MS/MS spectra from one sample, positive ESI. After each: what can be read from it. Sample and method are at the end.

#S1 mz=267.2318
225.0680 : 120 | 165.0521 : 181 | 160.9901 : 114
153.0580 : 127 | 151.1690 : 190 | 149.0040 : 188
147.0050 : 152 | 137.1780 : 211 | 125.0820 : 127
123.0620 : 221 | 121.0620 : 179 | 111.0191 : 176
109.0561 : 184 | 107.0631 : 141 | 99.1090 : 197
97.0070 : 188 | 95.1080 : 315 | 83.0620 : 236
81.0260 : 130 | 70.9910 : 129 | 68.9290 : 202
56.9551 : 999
No confident match or formula. Eluted at 54.3 min.

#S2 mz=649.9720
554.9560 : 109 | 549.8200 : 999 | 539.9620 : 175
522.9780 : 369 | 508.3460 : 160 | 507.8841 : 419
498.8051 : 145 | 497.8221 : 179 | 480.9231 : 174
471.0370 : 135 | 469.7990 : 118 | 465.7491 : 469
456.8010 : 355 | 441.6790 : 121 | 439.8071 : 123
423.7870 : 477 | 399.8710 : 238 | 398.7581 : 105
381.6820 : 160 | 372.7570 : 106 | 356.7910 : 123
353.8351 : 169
Reads as inorganic or metal-containing ion. Estimated probability 0.65. Eluted at 54.3 min.

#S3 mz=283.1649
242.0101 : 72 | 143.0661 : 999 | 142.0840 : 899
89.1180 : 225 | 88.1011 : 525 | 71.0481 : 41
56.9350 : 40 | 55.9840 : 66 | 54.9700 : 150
Tentative composition C14H23N2O4+. A better scan would help confirm this. Much of the strong signal is not assigned to this ion. Eluted at 54.3 min.

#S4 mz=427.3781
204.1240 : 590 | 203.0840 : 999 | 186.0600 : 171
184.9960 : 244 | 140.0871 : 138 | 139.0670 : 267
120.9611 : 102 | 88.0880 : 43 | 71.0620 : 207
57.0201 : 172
Ion formula C26H51O4+; adduct and structure open. A better scan would help confirm this. Much of the strong signal is not assigned to this ion. Eluted at 54.3 min.

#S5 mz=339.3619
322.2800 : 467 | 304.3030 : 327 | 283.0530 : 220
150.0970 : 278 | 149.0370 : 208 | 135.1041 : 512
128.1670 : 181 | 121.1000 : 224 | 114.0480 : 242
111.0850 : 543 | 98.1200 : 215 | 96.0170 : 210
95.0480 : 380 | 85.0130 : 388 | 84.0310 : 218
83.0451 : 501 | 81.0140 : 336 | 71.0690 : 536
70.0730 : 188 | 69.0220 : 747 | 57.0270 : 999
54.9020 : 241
No confident match or formula. Eluted at 54.4 min.

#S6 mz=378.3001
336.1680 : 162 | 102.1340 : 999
Tentative composition C23H40NO3+. Much of the strong signal is not assigned to this ion. Eluted at 54.3 min.

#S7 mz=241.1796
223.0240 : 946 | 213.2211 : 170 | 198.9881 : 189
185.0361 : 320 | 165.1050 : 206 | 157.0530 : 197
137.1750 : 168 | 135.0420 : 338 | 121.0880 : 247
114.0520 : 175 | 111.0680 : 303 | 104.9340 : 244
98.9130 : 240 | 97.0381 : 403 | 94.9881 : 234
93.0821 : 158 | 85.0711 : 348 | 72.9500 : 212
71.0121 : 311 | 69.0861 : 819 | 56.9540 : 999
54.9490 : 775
Unknown. Eluted at 54.3 min.

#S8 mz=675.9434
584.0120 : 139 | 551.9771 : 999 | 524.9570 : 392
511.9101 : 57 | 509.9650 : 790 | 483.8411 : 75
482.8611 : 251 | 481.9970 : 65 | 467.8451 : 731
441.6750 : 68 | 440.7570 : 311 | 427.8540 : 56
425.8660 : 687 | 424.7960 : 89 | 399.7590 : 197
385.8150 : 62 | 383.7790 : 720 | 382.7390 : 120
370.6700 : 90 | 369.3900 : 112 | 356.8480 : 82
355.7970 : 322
Reads as inorganic or metal-containing ion. Estimated probability 0.65. Eluted at 54.2 min.

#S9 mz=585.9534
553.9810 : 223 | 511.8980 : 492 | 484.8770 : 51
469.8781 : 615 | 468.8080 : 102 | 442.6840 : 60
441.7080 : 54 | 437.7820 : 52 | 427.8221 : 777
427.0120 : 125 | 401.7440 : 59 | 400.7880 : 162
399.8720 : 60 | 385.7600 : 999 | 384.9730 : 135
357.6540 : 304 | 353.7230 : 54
Reads as inorganic or metal-containing ion. Estimated probability 0.65. Eluted at 54.2 min.

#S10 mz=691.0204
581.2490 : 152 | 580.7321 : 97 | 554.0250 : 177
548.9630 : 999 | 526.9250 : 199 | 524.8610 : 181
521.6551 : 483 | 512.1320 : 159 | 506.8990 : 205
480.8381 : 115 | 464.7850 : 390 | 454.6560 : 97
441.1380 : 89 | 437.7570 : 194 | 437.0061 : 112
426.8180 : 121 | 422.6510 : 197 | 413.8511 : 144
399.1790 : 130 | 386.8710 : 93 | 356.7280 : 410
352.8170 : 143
Reads as inorganic or metal-containing ion. Estimated probability 0.65. Eluted at 54.3 min.

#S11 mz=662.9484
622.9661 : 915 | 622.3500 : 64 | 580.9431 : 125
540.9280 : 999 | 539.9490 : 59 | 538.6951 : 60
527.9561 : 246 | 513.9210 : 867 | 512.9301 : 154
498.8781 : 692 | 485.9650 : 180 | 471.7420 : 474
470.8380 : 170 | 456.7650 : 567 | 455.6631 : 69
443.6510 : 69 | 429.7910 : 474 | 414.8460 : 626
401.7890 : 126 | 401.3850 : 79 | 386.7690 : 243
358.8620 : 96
Reads as inorganic or metal-containing ion. Estimated probability 0.65. Eluted at 54.4 min.

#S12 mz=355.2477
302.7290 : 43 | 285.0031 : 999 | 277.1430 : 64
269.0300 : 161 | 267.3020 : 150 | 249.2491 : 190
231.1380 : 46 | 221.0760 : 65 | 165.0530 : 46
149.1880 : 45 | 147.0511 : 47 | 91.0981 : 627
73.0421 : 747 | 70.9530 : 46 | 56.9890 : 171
Reads as siloxane background ion. A better scan would help confirm this. Estimated probability 0.93. Eluted at 54.4 min.

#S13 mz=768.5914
758.8140 : 45 | 751.4870 : 61 | 628.6460 : 193
561.2880 : 44 | 523.7710 : 47 | 396.4300 : 50
185.0550 : 124 | 184.0361 : 999 [C4H11NO5P+] | 88.0861 : 54
87.0760 : 43 | 86.0850 : 46
Tentative composition C44H83NO7P+. Estimated probability 0.57. Eluted at 54.2 min.

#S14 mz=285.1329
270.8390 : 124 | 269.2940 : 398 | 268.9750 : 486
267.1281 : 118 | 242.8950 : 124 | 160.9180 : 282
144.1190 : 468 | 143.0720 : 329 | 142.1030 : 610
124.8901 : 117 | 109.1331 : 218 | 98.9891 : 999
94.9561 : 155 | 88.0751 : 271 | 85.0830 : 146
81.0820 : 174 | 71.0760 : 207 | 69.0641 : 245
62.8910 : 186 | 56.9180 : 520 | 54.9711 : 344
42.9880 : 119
No confident match or formula. Eluted at 54.3 min.

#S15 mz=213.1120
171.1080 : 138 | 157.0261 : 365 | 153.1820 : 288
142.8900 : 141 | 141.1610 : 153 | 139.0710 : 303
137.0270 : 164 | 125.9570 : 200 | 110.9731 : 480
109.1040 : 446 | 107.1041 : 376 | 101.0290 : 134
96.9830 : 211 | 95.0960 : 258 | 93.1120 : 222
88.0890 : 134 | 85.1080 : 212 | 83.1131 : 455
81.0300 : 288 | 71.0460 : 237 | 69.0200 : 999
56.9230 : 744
Tentative composition C11H17O4+. The call may need more than this one scan. Much of the strong signal is not assigned to this ion. Eluted at 54.3 min.

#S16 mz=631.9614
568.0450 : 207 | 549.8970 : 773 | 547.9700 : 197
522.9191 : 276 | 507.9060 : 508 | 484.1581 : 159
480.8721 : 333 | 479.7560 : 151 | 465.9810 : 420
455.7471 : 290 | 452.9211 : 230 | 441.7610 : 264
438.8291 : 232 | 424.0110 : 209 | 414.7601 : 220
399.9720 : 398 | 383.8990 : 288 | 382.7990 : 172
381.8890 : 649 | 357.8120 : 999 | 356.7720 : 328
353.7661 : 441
Reads as inorganic or metal-containing ion. Estimated probability 0.65. Eluted at 54.4 min.

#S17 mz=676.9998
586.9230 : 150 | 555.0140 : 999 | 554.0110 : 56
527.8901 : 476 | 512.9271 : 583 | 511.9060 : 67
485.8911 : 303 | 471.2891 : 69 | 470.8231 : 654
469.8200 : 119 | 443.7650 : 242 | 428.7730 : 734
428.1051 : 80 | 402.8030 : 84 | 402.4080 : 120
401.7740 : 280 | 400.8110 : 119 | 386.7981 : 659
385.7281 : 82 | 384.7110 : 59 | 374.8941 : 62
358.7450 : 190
Reads as inorganic or metal-containing ion. Estimated probability 0.65. Eluted at 54.3 min.

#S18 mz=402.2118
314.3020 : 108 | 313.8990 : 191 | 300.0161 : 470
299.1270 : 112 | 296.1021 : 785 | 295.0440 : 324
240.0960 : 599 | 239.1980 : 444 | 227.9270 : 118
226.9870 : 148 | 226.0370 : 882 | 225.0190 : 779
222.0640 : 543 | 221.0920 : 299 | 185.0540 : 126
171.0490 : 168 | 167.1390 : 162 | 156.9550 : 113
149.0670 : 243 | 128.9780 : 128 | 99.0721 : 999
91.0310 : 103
Reads as siloxane background ion. A better scan would help confirm this. Estimated probability 0.93. Eluted at 54.4 min.

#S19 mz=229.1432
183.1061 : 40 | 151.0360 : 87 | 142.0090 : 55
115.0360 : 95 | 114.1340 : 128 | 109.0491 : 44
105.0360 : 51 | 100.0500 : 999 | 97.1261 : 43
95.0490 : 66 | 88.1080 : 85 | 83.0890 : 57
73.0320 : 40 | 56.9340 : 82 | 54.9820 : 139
Tentative composition C12H21O4+. This ion alone may not settle the call. Much of the strong signal is not assigned to this ion. Eluted at 54.3 min.

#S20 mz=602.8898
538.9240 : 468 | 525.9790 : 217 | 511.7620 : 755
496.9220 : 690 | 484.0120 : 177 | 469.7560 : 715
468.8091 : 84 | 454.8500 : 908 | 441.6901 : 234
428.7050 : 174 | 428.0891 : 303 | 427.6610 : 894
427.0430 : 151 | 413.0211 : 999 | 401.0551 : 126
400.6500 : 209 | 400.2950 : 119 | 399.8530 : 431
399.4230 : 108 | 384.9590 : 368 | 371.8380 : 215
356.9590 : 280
Reads as inorganic or metal-containing ion. Estimated probability 0.65. Eluted at 54.4 min.

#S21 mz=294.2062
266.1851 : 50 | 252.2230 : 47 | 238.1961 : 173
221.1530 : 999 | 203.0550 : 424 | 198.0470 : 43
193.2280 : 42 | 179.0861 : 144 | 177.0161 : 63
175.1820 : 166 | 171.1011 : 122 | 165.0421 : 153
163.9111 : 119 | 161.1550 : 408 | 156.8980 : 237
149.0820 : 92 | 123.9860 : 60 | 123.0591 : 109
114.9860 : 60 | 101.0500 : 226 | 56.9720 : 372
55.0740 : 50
Tentative composition C17H28NO3+. Eluted at 54.3 min.

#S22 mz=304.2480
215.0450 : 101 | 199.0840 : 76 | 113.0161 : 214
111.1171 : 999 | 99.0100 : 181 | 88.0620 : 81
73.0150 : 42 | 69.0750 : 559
Tentative composition C16H34NO4+. Eluted at 54.4 min.

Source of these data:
Source: Homo sapiens
Mass spectrometer: Orbitrap Eclipse
Study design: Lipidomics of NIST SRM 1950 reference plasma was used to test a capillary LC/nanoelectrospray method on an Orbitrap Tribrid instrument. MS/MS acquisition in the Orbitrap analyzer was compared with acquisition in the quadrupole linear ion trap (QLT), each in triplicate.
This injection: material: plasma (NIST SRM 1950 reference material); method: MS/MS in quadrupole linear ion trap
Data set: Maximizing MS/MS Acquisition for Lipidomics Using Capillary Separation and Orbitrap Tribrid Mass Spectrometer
Keywords: lipidomics, nanoLC, tribrid instrument
MassIVE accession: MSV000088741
